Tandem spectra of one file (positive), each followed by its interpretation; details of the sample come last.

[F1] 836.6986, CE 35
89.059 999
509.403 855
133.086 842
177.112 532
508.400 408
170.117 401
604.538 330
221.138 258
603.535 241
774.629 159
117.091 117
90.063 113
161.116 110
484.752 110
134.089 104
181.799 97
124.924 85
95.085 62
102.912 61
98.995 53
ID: Small ions: 170.117 C9H16NO2+, 117.091 C6H13O2+, 95.085 C7H11+, 89.059 C4H9O2+. Possible markers: 89.059 (polyethylene glycol unit). Formula: undetermined. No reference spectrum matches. Retention time: 522 s.

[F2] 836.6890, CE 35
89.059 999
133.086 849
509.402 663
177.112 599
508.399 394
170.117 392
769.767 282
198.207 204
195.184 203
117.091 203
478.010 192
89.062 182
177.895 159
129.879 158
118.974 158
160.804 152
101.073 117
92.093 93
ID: Small ions: 170.117 C9H16NO2+, 117.091 C6H13O2+, 89.059 C4H9O2+. Possible markers: 89.059 (polyethylene glycol unit). Formula: undetermined. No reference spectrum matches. The spectrum may be mixed. Retention time: 523 s.

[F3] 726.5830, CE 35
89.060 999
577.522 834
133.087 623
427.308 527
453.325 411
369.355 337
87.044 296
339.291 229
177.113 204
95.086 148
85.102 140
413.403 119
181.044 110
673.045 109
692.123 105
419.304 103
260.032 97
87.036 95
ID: Ion formula probably C42H80NO8+. This scan alone may not settle the call. The spectrum may be mixed. Retention time: 523 s.

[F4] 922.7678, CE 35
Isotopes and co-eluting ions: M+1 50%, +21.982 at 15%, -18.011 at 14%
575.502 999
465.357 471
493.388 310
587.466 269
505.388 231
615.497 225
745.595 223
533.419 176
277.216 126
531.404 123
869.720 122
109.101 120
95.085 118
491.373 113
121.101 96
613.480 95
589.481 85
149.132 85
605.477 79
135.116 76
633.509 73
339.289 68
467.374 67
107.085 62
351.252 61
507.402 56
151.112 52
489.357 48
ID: Small ions: 151.112 C10H15O+, 149.132 C11H17+, 135.116 C10H15+, 121.101 C9H13+, 109.101 C8H13+, 107.085 C8H11+, 95.085 C7H11+. Formula: undetermined. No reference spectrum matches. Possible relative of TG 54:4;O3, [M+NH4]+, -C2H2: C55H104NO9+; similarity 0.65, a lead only. Retention time: 523 s.

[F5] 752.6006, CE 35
453.321 999 <C26H45O6+>
603.534 913 <C39H71O4+>
339.289 426 <C21H39O3+>
227.200 334 <C14H27O2+>
370.356 148
87.044 145 <C4H7O2+>
265.253 126 <C18H33O+>
480.376 109
95.085 109 <C7H11+>
577.515 103
135.116 94 <C10H15+>
369.353 84
479.373 82 <C29H51O5+>
197.080 77 <C10H13O4+>
133.086 76
97.101 72 <C7H13+>
358.017 70
121.101 70 <C9H13+>
552.972 69
488.428 68 <C28H58NO5+>
89.060 65
447.002 63
550.826 62
232.999 57
115.039 49 <C5H7O3+>
453.352 46
107.958 43
146.155 43
ID: Ion formula probably C44H82NO8+. The spectrum may be mixed. Retention time: 524 s.

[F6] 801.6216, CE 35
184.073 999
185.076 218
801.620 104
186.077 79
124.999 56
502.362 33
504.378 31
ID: [M+H]+ of C45H86NO8P; a weak lead is CCCCCC=CCC=CCCCCCCCC(=O)OC(COC(=O)CCCCCCCCCCCCCCCCCCC)COP(=O)(O)OCCN(C)C or something close to it. Class: Glycerophospholipids. The selected precursor is its M+1 isotope peak. Confidence 0.52. Retention time: 525 s.

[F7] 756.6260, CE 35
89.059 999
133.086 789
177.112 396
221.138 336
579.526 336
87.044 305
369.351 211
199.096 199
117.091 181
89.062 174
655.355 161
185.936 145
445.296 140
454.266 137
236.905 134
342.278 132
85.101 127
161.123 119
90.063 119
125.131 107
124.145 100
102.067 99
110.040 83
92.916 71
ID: Small ions: 117.091 C6H13O2+, 89.059 C4H9O2+, 87.044 C4H7O2+, 85.101 C6H13+. Possible markers: 89.059 (polyethylene glycol unit). Formula: undetermined. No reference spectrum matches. Retention time: 526 s.

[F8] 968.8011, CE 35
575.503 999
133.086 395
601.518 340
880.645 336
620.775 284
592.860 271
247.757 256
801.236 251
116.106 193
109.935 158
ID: Small ions: 116.106 C6H14NO+. Formula: undetermined. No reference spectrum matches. The spectrum may be mixed. Retention time: 527 s.

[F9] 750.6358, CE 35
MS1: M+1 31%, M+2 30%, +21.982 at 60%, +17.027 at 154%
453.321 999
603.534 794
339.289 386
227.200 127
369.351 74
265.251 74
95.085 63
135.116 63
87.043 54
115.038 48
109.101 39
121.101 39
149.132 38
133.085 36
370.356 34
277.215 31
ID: Candidate ion formulas, none certain: C42H89NO7P+ (97% of fragment height); C49H84NO4+ (97% of fragment height). Top candidate: [M+H]+ of C42H88NO7P. Assuming C42H89NO7P+: fragment formulas: 603.534 C39H71O4+, 369.351 C27H45+, 339.289 C21H39O3+, 265.251 C18H33O+, 227.200 C14H27O2+, 135.116 C10H15+, 115.038 C5H7O3+, 95.085 C7H11+, 87.043 C4H7O2+. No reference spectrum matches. Retention time: 527 s.

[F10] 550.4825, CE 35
121.064 999 <C8H9O+>
163.075 700 <C10H11O2+>
89.059 428
133.086 227
431.352 214
97.101 177 <C7H13+>
219.138 171 <C14H19O2+>
177.112 122
83.085 120 <C6H11+>
177.127 114 <C12H17O+>
221.138 77
87.044 75 <C4H7O2+>
73.028 74 <C3H5O2+>
85.101 64 <C6H13+>
111.116 62 <C8H15+>
134.089 52
413.341 49
298.346 45 <C20H44N+>
264.124 43
353.752 43
87.948 42
125.132 41 <C9H17+>
367.344 40
178.115 39
ID: C34H64NO4+; most likely C34H60O4 as [M+NH4]+. No structure assigned. Confidence 0.76. The spectrum may be mixed. Retention time: 528 s.

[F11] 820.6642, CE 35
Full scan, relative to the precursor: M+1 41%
521.383 999 <C31H53O6+>
547.398 786 <C33H55O6+>
577.518 637 <C37H69O4+>
227.127 457 <C12H19O4+>
163.111 221 <C11H15O+>
135.116 186 <C10H15+>
95.085 176 <C7H11+>
133.085 176
89.059 158
635.385 112
523.401 77
177.111 70
145.100 68 <C11H13+>
785.631 66
601.520 60 <C39H69O4+>
603.529 59
121.101 59 <C9H13+>
109.101 57 <C8H13+>
497.852 54
93.069 53 <C7H9+>
524.237 52
209.117 50 <C12H17O3+>
181.121 48 <C11H17O2+>
713.171 46
107.085 45 <C8H11+>
369.436 45
453.370 43
380.811 43
ID: Ion formula probably C49H90NO8+. Retention time: 528 s.

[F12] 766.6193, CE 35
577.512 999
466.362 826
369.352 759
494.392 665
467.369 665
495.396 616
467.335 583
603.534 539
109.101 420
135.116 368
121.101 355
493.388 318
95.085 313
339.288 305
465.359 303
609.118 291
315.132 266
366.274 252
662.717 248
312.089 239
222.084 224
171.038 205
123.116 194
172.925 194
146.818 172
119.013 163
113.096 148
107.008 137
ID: Ion formula probably C45H84NO8+. This scan alone may not settle the call. Retention time: 528 s.

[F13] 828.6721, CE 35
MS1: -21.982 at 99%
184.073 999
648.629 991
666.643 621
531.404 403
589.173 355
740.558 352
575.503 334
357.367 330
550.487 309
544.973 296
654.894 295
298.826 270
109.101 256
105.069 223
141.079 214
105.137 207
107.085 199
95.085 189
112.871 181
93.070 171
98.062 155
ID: Small ions: 109.101 C8H13+, 107.085 C8H11+, 105.069 C8H9+, 95.085 C7H11+, 93.070 C7H9+. Formula: undetermined. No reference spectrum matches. Retention time: 528 s.

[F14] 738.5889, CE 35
549.487 999 <C35H65O4+>
465.357 797 <C28H49O5+>
439.342 770 <C26H47O5+>
467.373 766 <C28H51O5+>
493.389 649 <C30H53O5+>
109.101 347 <C8H13+>
95.085 85 <C7H11+>
173.117 80 <C9H17O3+>
155.106 77 <C9H15O2+>
369.352 72 <C27H45+>
83.085 58 <C6H11+>
135.117 51 <C10H15+>
439.307 51
603.536 51
245.065 44 <C10H13O7+>
121.101 41 <C9H13+>
97.101 40 <C7H13+>
339.290 38
93.070 37
123.116 32
111.116 31
ID: Ion formula probably C43H80NO8+. The spectrum may be mixed. Retention time: 529 s.

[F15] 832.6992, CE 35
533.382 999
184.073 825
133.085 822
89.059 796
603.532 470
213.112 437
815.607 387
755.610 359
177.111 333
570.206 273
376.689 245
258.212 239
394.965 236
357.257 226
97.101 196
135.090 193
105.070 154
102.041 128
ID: A weak lead: SM 42:1;O3, C47H95N2O7P, [M+H]+. The selected precursor is its M+1 isotope peak. Confidence 0.53. The spectrum may be mixed. Retention time: 529 s.

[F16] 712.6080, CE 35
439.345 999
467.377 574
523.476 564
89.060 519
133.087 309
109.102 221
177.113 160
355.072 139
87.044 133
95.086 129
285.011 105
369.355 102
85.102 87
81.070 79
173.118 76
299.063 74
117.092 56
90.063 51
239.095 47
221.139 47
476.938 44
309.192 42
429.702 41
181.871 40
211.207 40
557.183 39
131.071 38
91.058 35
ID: Ion formula C42H82NO7+; adduct and structure open. This scan alone may not settle the call. The spectrum may be mixed. Retention time: 530 s.

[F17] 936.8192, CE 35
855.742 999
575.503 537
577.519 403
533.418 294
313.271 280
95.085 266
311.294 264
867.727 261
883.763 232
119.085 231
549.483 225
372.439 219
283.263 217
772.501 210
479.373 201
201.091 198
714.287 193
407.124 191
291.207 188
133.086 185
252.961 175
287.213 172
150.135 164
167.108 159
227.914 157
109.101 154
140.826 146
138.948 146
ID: Ion formula probably C57H110NO8+. This scan alone may not settle the call. Retention time: 530 s.

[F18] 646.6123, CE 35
89.059 999
280.263 720 <C18H34NO+>
133.086 449
408.384 374
177.112 204
369.352 200
628.599 195 <C42H78NO2+>
646.614 181 <C42H80NO3+ (precursor)>
85.101 176 <C6H13+>
87.044 168 <C4H7O2+>
298.274 131 <C18H36NO2+>
263.237 118 <C18H31O+>
81.070 110 <C6H9+>
97.101 98 <C7H13+>
275.164 96
611.238 95
259.241 95 <C19H31+>
376.667 95
233.223 95
83.966 93
187.978 89
346.230 88
436.812 88
88.998 82
178.000 81
78.088 78
ID: Ion formula probably C42H80NO3+. Confidence 0.54. The spectrum may be mixed. Retention time: 530 s.

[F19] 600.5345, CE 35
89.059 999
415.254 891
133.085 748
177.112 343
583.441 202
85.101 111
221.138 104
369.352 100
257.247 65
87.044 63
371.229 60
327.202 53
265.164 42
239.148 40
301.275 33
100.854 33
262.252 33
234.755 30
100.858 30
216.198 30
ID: Small ions: 89.059 C4H9O2+, 87.044 C4H7O2+, 85.101 C6H13+. Possible markers: 89.059 (polyethylene glycol unit). Formula: undetermined. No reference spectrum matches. The spectrum may be mixed. Retention time: 531 s.

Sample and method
Organism or sample type: Homo sapiens
Instrument: Obitrap ID-X Tribrid
Run details: decomposition stage: Fresh; time: 2-10 days (fresh, pre-placement); material: tibial bone; method: reversed-phase C18, positive ESI, lipidomics; clinical group: deceased body donor
Study: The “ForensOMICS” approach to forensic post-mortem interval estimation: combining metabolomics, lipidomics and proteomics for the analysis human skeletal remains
